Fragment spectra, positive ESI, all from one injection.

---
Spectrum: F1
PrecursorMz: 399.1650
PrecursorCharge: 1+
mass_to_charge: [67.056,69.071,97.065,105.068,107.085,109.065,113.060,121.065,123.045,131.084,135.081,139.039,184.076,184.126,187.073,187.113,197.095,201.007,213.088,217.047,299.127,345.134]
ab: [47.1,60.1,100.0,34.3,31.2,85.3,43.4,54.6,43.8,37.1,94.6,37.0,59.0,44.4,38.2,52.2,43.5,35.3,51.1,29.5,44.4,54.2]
By mass alone: 139.039 C7H7O3+, 113.060 C6H9O2+, 109.065 C7H9O+, 97.065 C6H9O+. tR 2.3 min.

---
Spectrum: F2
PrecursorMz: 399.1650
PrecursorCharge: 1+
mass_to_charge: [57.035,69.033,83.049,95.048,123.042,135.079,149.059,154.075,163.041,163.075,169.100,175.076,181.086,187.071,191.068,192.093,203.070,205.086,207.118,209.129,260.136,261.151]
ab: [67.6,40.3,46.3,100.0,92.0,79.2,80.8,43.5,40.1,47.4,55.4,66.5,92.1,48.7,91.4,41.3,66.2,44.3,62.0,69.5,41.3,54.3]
Tentative composition C19H27O9+. A better scan would help confirm this. tR 2.3 min.

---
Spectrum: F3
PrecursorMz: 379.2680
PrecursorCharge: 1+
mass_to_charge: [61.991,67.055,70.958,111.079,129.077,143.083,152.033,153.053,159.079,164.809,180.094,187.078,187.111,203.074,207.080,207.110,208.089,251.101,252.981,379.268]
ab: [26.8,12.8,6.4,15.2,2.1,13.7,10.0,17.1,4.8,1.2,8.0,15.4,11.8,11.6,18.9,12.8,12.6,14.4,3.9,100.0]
The ion is C18H36N4NaO3+. This ion alone may not settle the call. tR 2.3 min.

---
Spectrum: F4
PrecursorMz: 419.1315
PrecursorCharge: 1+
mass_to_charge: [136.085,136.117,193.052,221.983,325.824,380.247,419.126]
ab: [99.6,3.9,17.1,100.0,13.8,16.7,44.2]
The ion is C19H24NaO9+. This ion alone may not settle the call. Much of the strong signal is not assigned to this ion. tR 2.3 min.

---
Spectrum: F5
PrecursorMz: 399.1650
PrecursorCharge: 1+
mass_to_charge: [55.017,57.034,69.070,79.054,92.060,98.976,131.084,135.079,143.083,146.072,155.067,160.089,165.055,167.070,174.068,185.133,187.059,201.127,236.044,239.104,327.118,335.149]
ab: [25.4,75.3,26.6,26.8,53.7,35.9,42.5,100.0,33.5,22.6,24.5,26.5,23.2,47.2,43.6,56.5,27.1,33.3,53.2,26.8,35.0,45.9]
Tentative composition C19H27O9+. A better scan would help confirm this. tR 2.3 min.

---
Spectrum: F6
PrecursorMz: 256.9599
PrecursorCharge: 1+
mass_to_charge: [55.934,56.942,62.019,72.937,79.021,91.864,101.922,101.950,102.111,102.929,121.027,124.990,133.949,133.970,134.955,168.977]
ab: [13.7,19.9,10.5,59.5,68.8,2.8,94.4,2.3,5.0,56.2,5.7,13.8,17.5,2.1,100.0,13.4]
Likely inorganic or metal-containing ion. tR 2.2 min.

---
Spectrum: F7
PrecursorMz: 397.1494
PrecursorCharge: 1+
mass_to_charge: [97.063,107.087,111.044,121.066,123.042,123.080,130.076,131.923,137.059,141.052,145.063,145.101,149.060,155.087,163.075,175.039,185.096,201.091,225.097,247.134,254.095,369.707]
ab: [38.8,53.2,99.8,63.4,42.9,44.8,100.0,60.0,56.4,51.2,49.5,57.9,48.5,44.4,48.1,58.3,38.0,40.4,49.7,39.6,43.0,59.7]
Ion C19H25O9+, likely [M+H]+ of C19H24O9; structure open. tR 2.3 min.

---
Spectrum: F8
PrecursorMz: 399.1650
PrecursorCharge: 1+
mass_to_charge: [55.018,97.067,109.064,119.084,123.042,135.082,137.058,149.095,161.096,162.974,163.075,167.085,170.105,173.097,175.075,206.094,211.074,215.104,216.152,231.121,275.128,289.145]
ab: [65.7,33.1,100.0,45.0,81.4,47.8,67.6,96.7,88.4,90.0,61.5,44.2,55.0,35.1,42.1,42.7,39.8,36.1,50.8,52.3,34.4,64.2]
Tentative composition C19H27O9+. tR 2.2 min.

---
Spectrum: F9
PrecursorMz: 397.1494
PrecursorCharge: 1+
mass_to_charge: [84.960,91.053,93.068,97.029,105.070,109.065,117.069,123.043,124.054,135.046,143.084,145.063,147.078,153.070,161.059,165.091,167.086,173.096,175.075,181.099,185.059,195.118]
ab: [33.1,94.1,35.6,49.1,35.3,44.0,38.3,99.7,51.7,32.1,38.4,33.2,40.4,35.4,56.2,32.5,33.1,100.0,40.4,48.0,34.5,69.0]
Ion C19H25O9+, likely [M+H]+ of C19H24O9; structure open. tR 2.3 min.
Assigned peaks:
  91.053 = C7H7+
  97.029 = C5H5O2+
  105.070 = C8H9+
  109.065 = C7H9O+
  123.043 = C7H7O2+
  153.070 = C12H9+
  161.059 = C10H9O2+
  165.091 = C10H13O2+
  167.086 = C13H11+
  173.096 = C12H13O+
  175.075 = C11H11O2+
  185.059 = C12H9O2+
Possible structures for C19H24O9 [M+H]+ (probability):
  CC(=O)OCC12C(C=C(C)C(=O)C1O)OC1C(O)C(OC(C)=O)C2(C)C12CO2 (20%)
  something else (80%)

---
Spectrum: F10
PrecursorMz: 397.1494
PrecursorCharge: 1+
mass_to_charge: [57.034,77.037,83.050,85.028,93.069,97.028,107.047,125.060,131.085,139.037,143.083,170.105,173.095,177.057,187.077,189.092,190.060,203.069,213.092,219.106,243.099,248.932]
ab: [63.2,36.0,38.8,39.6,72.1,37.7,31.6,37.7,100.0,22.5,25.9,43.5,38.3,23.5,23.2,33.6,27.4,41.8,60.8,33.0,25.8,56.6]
The ion is C19H25O9+. A better scan would help confirm this. tR 2.2 min.

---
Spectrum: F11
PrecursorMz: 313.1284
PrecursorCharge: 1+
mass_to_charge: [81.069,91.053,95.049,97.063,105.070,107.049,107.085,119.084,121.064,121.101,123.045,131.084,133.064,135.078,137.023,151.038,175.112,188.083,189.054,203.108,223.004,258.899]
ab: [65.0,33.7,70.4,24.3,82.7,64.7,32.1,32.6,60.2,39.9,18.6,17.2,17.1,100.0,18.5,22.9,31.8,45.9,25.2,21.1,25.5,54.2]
Tentative composition C15H21O7+. tR 2.2 min.
Assigned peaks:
  91.053 = C7H7+
  95.049 = C6H7O+
  105.070 = C8H9+
  107.049 = C7H7O+
  107.085 = C8H11+
  121.064 = C8H9O+
  121.101 = C9H13+
  123.045 = C7H7O2+
  131.084 = C10H11+
  133.064 = C9H9O+
  137.023 = C7H5O3+
  151.038 = C8H7O3+
  175.112 = C12H15O+
  188.083 = C12H12O2+•

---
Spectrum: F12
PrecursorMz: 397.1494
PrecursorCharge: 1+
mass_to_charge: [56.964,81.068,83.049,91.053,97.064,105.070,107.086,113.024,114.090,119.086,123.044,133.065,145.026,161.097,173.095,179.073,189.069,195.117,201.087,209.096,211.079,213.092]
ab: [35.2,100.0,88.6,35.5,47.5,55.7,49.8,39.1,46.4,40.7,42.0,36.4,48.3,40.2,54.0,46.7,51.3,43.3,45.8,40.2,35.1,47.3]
Tentative composition C19H25O9+. tR 2.3 min.
Assigned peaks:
  83.049 = C5H7O+
  105.070 = C8H9+
  107.086 = C8H11+
  113.024 = C5H5O3+
  119.086 = C9H11+
  123.044 = C7H7O2+
  133.065 = C9H9O+
  161.097 = C11H13O+
  173.095 = C12H13O+
  189.069 = C15H9+
  195.117 = C15H15+
  209.096 = C15H13O+

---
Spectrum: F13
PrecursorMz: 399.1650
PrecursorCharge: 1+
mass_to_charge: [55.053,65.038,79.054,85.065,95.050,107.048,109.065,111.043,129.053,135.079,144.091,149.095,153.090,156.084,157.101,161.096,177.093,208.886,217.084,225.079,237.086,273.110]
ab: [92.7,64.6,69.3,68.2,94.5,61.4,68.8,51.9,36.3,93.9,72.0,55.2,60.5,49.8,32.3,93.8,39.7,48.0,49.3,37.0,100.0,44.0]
Tentative composition C19H27O9+. A better scan would help confirm this. tR 2.2 min.

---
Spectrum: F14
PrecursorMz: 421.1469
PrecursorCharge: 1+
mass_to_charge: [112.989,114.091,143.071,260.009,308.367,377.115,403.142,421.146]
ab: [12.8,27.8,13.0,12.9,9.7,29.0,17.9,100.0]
Tentative composition C19H26NaO9+. This ion alone may not settle the call. tR 2.2 min.

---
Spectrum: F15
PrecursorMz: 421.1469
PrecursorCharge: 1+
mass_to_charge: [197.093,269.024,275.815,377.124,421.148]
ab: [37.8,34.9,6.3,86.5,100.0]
Tentative composition C19H26NaO9+. This ion alone may not settle the call. tR 2.3 min.

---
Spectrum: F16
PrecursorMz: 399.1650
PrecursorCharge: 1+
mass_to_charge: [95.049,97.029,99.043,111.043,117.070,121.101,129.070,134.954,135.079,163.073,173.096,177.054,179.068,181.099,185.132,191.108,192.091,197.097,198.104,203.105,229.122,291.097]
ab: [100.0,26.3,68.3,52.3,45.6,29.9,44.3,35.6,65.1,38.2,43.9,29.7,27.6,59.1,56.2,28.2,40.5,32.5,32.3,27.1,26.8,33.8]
Tentative composition C19H27O9+. A better scan would help confirm this. tR 2.3 min.
Assigned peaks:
  95.049 = C6H7O+
  97.029 = C5H5O2+
  99.043 = C5H7O2+
  111.043 = C6H7O2+
  117.070 = C9H9+
  121.101 = C9H13+
  129.070 = C10H9+
  173.096 = C12H13O+
  177.054 = C10H9O3+
  185.132 = C14H17+
  198.104 = C14H14O+•
  229.122 = C15H17O2+

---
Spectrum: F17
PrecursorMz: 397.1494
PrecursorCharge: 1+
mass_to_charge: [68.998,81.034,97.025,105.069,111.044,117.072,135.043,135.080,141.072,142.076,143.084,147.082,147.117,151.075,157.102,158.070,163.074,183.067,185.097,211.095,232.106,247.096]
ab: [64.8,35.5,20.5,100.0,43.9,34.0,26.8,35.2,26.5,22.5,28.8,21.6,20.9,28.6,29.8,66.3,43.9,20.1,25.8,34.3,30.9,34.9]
Ion C19H25O9+, likely [M+H]+ of C19H24O9; structure open. tR 2.3 min.
Assigned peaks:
  68.998 = C3HO2+
  81.034 = C5H5O+
  105.069 = C8H9+
  111.044 = C6H7O2+
  135.043 = C8H7O2+
  135.080 = C9H11O+
  147.117 = C11H15+
  151.075 = C9H11O2+
  157.102 = C12H13+
  163.074 = C10H11O2+
  185.097 = C13H13O+
  247.096 = C14H15O4+

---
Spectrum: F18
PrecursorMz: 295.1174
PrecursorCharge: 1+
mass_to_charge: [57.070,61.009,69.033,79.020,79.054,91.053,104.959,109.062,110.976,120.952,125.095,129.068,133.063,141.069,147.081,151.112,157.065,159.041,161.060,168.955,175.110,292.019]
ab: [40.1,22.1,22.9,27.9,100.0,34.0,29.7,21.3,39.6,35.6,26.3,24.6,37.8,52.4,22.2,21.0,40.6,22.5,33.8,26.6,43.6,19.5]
Ion C15H19O6+, likely [M+H]+ of C15H18O6; structure open. tR 2.2 min.

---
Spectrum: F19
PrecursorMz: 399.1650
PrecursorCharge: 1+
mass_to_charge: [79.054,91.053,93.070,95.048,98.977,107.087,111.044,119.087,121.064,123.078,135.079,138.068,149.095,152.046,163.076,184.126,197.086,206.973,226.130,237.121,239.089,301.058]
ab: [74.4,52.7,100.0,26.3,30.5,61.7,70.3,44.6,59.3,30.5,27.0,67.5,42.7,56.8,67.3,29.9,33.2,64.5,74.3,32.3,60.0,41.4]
Ion C19H27O9+, likely [M+H]+ of C19H26O9; structure open. tR 2.3 min.

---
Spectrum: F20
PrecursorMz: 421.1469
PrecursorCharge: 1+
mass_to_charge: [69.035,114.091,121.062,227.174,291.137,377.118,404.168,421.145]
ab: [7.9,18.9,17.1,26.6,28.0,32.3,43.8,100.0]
Tentative composition C19H26NaO9+. This ion alone may not settle the call. tR 2.3 min.

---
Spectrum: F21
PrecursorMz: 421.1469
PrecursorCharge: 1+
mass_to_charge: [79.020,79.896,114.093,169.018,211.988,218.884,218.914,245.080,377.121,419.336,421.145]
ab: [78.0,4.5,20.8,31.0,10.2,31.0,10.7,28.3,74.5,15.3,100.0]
Tentative composition C19H26NaO9+. This ion alone may not settle the call. tR 2.3 min.

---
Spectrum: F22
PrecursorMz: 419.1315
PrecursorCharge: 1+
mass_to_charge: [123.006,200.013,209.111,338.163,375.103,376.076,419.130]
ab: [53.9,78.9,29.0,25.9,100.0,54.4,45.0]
Tentative composition C19H24NaO9+. This ion alone may not settle the call. tR 2.3 min.

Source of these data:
Sample origin: Austrobuxus carunculatus
Preparation in this study: Fruit extracted with ethyl acetate; Agilent 6540 Q-TOF LC-MS/MS, DDA, positive ionisation.
Study design: Ethyl acetate extract of Austrobuxus carunculatus fruit was analysed by data-dependent LC-MS/MS in positive ionisation mode for natural product profiling. No comparison groups are defined.
Method: Agilent 6540 Q-TOF, DDA, positive mode
Material: fruit
Extract: ethyl acetate
Study: Austrobuxus carunculatus submission
